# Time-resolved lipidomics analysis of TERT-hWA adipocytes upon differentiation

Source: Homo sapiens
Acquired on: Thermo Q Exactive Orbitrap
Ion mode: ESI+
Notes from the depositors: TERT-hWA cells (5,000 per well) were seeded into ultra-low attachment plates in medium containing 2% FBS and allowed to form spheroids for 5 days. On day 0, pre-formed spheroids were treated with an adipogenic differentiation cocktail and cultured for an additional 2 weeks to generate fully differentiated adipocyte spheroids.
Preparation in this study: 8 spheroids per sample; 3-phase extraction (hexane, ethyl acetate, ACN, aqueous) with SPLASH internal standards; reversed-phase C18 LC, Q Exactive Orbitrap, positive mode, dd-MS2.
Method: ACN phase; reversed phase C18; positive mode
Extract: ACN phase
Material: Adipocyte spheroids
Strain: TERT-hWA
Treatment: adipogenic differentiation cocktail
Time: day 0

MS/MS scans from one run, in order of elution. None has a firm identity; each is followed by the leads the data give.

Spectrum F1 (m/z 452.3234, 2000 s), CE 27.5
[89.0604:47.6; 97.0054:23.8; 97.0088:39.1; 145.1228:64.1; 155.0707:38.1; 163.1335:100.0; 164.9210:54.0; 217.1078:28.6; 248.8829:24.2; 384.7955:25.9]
Tentatively Bis[2-(2-butoxyethoxy)ethyl] hexandioate, CCCCOCCOCCOC(=O)CCCCC(=O)OCCOCCOCCCC (C22H42O8, [M+NH4]+). (p = 0.66).
Ranked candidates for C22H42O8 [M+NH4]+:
Bis[2-(2-butoxyethoxy)ethyl] hexandioate, CCCCOCCOCCOC(=O)CCCCC(=O)OCCOCCOCCCC 0.66
not listed 0.34

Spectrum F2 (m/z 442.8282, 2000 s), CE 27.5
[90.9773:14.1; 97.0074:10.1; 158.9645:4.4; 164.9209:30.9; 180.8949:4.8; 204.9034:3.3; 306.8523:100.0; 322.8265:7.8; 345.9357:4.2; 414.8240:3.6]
Reads as inorganic or metal-containing ion. (p = 0.80)

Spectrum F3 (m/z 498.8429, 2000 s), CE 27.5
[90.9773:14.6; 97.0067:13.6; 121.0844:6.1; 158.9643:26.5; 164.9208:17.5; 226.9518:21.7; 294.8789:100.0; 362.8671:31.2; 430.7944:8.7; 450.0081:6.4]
Reads as inorganic or metal-containing ion. (p = 0.80)

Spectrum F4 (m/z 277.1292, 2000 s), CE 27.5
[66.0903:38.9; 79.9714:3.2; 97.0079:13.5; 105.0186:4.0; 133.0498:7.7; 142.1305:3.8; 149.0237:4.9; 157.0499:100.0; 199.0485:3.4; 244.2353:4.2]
Tentatively Triethyl citrate, CCOC(=O)CC(O)(CC(=O)OCC)C(=O)OCC (C12H20O7, [M+H]+). (p = 0.68).
Ranked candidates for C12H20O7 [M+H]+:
Triethyl citrate, CCOC(=O)CC(O)(CC(=O)OCC)C(=O)OCC 0.68
not listed 0.32

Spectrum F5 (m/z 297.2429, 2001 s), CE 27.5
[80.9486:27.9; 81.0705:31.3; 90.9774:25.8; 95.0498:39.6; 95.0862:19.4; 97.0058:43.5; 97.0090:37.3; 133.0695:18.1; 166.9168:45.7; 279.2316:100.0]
Precursor loses H2O to 279.2316. Likely formula C18H32O3 ([M+H]+, ion C18H33O3+). Much of the strong signal is not assigned to this ion.

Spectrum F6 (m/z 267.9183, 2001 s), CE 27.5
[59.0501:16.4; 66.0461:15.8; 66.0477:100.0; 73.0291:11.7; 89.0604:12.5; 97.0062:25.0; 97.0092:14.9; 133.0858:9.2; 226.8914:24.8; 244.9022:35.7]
Reads as inorganic or metal-containing ion. A better scan would help confirm this. (p = 0.78) The spectrum may be mixed.

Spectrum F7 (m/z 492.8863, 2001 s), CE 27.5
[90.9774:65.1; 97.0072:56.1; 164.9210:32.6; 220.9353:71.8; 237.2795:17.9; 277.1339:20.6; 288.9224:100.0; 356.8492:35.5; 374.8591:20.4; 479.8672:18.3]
Reads as inorganic or metal-containing ion. (p = 0.80)

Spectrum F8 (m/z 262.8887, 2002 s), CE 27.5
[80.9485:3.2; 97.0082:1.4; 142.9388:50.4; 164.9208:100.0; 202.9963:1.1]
Reads as inorganic or metal-containing ion. (p = 0.80)

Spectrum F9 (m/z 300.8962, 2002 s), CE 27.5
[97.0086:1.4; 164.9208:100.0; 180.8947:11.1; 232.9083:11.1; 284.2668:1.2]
Reads as inorganic or metal-containing ion. (p = 0.80)

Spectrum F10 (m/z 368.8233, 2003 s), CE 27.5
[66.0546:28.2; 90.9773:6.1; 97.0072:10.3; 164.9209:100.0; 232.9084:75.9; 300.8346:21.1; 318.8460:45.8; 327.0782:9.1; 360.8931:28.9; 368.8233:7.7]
Reads as inorganic or metal-containing ion. (p = 0.80) The spectrum may be mixed.

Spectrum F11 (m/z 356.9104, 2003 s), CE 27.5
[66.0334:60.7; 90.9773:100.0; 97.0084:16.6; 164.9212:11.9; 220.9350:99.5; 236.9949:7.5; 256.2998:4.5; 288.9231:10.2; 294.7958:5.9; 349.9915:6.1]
Reads as inorganic or metal-containing ion. A better scan would help confirm this. (p = 0.78)

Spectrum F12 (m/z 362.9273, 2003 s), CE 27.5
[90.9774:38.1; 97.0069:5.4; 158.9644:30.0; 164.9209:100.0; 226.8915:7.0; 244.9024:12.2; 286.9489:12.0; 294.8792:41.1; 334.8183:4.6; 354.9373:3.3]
Reads as inorganic or metal-containing ion. (p = 0.80) The spectrum may be mixed.

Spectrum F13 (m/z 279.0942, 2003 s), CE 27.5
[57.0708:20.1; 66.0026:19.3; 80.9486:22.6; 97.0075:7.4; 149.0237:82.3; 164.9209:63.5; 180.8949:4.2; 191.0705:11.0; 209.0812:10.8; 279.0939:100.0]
Ion formula probably C18H16OP+. Much of the strong signal is not assigned to this ion. The spectrum may be mixed.

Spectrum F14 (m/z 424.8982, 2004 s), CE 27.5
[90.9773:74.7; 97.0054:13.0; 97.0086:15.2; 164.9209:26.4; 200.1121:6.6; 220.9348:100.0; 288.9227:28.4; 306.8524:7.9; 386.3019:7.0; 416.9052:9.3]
Reads as inorganic or metal-containing ion. A better scan would help confirm this. (p = 0.78)

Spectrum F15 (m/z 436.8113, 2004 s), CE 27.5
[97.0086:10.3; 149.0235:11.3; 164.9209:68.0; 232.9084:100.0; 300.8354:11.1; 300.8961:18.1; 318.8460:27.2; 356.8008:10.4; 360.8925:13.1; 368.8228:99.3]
Reads as inorganic or metal-containing ion. (p = 0.80) The spectrum may be mixed.
